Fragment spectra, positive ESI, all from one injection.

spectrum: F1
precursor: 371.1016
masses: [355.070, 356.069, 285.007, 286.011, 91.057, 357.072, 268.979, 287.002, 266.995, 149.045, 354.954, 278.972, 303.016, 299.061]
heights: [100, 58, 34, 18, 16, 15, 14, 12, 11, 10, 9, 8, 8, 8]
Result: Likely siloxane background ion. Estimated probability 0.95. RT 487 s.

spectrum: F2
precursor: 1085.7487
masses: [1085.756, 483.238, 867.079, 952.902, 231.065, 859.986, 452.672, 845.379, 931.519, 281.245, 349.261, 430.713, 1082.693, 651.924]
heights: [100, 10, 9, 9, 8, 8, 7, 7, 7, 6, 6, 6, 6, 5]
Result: Tentative composition C54H110NaO19+. This ion alone may not settle the call. RT 420 s.

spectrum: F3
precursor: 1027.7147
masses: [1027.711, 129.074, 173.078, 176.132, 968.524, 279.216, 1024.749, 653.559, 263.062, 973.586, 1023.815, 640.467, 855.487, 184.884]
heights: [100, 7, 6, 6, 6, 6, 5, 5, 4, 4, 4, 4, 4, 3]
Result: Tentative composition C51H104NaO18+. This ion alone may not settle the call. RT 408 s.

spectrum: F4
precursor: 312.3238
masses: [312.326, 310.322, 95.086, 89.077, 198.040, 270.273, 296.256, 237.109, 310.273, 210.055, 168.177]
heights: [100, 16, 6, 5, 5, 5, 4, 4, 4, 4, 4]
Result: Tentative composition C20H42NO+. A better scan would help confirm this. RT 498 s.

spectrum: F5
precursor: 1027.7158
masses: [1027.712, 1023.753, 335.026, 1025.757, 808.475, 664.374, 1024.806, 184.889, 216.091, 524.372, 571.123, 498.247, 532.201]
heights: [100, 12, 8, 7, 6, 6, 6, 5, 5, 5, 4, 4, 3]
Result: Tentative composition C51H104NaO18+. This ion alone may not settle the call. RT 408 s.

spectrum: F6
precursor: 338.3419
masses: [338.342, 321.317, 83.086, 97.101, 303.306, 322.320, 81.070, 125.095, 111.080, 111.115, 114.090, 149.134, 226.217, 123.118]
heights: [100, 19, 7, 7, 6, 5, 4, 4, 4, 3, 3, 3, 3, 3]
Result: Ion formula C22H44NO+; adduct and structure open. A better scan would help confirm this. RT 501 s.

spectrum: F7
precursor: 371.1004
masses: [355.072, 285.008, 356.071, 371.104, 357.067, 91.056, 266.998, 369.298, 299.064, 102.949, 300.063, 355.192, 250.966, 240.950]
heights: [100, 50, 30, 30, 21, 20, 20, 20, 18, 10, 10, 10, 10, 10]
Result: Likely siloxane background ion. Estimated probability 0.95. RT 489 s.

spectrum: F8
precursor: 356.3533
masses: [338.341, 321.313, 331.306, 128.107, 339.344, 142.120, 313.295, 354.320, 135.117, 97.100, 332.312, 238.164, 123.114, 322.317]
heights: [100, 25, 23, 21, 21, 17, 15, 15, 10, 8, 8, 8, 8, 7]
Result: C22H46NO2+; most likely C22H45NO2 as [M+H]+. No structure assigned. Estimated probability 0.80. RT 424 s.
Peaks:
338.341: C22H44NO+
321.313: C22H41O+
135.117: C10H15+
128.107: C7H14NO+
97.100: C7H13+

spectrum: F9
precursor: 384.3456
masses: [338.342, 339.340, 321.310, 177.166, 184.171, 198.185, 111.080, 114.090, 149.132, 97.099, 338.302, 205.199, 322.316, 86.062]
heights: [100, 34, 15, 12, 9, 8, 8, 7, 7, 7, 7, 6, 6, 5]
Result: C23H46NO3+; most likely C23H45NO3 as [M+H]+. No structure assigned. Estimated probability 0.78. RT 460 s.
Peaks:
338.342: C22H44NO+
198.185: C12H24NO+
149.132: C11H17+
111.080: C7H11O+

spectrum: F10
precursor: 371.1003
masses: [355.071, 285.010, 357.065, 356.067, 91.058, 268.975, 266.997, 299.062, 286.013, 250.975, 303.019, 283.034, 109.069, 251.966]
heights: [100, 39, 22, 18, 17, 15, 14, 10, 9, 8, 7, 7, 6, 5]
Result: Likely siloxane background ion. Estimated probability 0.95. RT 456 s.

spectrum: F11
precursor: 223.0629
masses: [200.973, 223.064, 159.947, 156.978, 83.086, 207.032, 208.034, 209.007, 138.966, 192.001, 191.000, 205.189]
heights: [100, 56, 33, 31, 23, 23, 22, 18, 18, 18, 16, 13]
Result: Tentative composition C9H19S3+. A better scan would help confirm this. Some main peaks are unassigned, so the spectrum may be mixed. RT 488 s.

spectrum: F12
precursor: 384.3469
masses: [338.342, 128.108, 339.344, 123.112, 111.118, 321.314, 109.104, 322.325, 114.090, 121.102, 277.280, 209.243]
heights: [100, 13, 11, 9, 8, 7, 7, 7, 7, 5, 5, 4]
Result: C23H46NO3+; most likely C23H45NO3 as [M+H]+. No structure assigned. Estimated probability 0.82. RT 460 s.
Peaks:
338.342: C22H44NO+
321.314: C22H41O+
128.108: C7H14NO+
121.102: C9H13+

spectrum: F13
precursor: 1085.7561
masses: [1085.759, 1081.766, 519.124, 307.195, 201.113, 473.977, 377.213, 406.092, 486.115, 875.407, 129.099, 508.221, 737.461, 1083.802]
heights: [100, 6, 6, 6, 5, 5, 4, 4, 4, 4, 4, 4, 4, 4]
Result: Tentative composition C54H110NaO19+. This ion alone may not settle the call. RT 420 s.

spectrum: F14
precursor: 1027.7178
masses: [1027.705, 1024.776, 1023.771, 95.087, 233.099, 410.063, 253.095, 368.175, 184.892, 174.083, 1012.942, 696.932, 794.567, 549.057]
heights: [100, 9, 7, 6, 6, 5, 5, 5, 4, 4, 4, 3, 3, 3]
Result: Tentative composition C51H104NaO18+. This ion alone may not settle the call. RT 407 s.

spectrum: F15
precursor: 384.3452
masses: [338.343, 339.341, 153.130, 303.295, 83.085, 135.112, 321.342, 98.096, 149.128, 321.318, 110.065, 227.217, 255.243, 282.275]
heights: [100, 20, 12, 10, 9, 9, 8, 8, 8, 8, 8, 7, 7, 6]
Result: Tentative composition C23H46NO3+. Estimated probability 0.64. RT 459 s.
Peaks:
338.343: C22H44NO+
98.096: C6H12N+
83.085: C6H11+

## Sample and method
MS platform: maXis
Study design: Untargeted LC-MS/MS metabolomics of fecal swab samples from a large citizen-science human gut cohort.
Sample: run type: blank
Dataset: AmericanGut3K dataset
Tags: Fecal
